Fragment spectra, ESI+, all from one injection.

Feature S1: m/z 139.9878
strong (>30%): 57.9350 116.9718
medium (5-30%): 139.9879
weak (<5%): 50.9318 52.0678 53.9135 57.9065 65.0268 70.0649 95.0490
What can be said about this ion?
Reads as inorganic or metal-containing ion. This scan alone may not settle the call. Estimated probability 0.78. Elutes at 6.9 min.

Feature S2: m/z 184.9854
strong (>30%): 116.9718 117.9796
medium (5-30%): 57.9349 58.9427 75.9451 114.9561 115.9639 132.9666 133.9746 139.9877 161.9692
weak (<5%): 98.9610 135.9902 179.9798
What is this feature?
Reads as inorganic or metal-containing ion. Estimated probability 0.80. Elutes at 6.9 min.

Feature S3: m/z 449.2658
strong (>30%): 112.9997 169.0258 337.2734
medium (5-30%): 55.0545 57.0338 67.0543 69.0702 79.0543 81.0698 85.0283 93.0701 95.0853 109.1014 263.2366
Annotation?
[M+H]+ of C22H41O7P; a weak lead is CCCCCC=CCC=CCCCCCCCC(=O)OCC(O)COP(=O)(O)OC or something close to it. Estimated probability 0.52. Elutes at 7.0 min.
Chance of each structure for C22H41O7P [M+H]+: CCCCCC=CCC=CCCCCCCCC(=O)OCC(O)COP(=O)(O)OC, p=0.52; CCCCCC=CCC=CCCCCCCCC(=O)OC(CO)COP(=O)(O)OC (in silico), p=0.04; something else, p=0.44
Fragment ions: 55.0545 = C4H7+; 57.0338 = C3H5O+; 67.0543 = C5H7+; 69.0702 = C5H9+; 79.0543 = C6H7+; 81.0698 = C6H9+; 85.0283 = C4H5O2+; 93.0701 = C7H9+; 95.0853 = C7H11+; 109.1014 = C8H13+; 112.9997 = CH6O4P+; 169.0258 = C4H10O5P+; 263.2366 = C18H31O+ (loss of C4H11O6P); 337.2734 = C21H37O3+ (loss of CH5O4P)

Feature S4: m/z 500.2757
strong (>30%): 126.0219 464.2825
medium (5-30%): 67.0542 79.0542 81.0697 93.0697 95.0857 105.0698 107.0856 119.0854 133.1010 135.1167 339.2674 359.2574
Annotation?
Ion formula probably C23H44NNaO7P+. Another ion of the same compound would help confirm this. Estimated probability 0.79. Elutes at 7.0 min.
Fragment ions: 67.0542 = C5H7+; 79.0542 = C6H7+; 81.0697 = C6H9+; 93.0697 = C7H9+; 95.0857 = C7H11+; 105.0698 = C8H9+; 107.0856 = C8H11+; 119.0854 = C9H11+; 133.1010 = C10H13+; 135.1167 = C10H15+

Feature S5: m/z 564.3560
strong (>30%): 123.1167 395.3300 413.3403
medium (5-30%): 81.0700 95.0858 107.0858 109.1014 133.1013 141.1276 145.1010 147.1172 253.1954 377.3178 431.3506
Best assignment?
Ion C28H54NO8S+, likely [M+NH4]+ of C28H50O8S; structure open. Estimated probability 0.84. Elutes at 7.0 min.
Chance of each structure for C28H50O8S [M+NH4]+: CC(CCC(C)(O)C(C)(C)OS(=O)(=O)O)C1CCC2C3C(O)CC4CC(O)CCC4(C)C3CC(O)C12C (in silico), p=0.13; something else, p=0.87
Fragment ions: 81.0700 = C6H9+; 95.0858 = C7H11+; 107.0858 = C8H11+; 109.1014 = C8H13+; 123.1167 = C9H15+; 133.1013 = C10H13+; 141.1276 = C9H17O+; 145.1010 = C11H13+; 147.1172 = C11H15+; 253.1954 = C19H25+

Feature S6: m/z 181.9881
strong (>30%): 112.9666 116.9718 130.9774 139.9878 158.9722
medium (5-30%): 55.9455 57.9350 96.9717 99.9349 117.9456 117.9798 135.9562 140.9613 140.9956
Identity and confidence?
Reads as inorganic or metal-containing ion. Estimated probability 0.80. Elutes at 7.1 min.

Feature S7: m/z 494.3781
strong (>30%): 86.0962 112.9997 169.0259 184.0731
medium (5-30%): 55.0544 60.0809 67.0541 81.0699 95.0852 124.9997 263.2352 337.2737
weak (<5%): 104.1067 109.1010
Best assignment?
By mass alone: 95.0852 C7H11+, 86.0962 C5H12N+, 81.0699 C6H9+, 67.0541 C5H7+, 60.0809 C3H10N+, 55.0544 C4H7+. Elutes at 7.1 min.

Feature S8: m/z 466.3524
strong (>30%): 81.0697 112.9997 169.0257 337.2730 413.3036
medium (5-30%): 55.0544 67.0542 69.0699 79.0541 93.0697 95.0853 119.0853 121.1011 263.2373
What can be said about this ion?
Ion C27H48NO5+, likely [M+NH4]+ of C27H44O5; structure open. Estimated probability 0.89. Elutes at 7.1 min.
Fragment ions: 55.0544 = C4H7+; 67.0542 = C5H7+; 69.0699 = C5H9+; 79.0541 = C6H7+; 81.0697 = C6H9+; 93.0697 = C7H9+; 95.0853 = C7H11+; 119.0853 = C9H11+; 121.1011 = C9H13+; 263.2373 = C18H31O+; 337.2730 = C21H37O3+ (loss of C6H11NO2); 413.3036 = C27H41O3+ (loss of 2 H2O + NH3)

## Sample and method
Sample origin: Mus musculus
Instrument: Q Exactive
Run details: material: gallbladder; extract: 70% methanol; genotype: wild type
Data set: BAAT knockout mouse metabolome
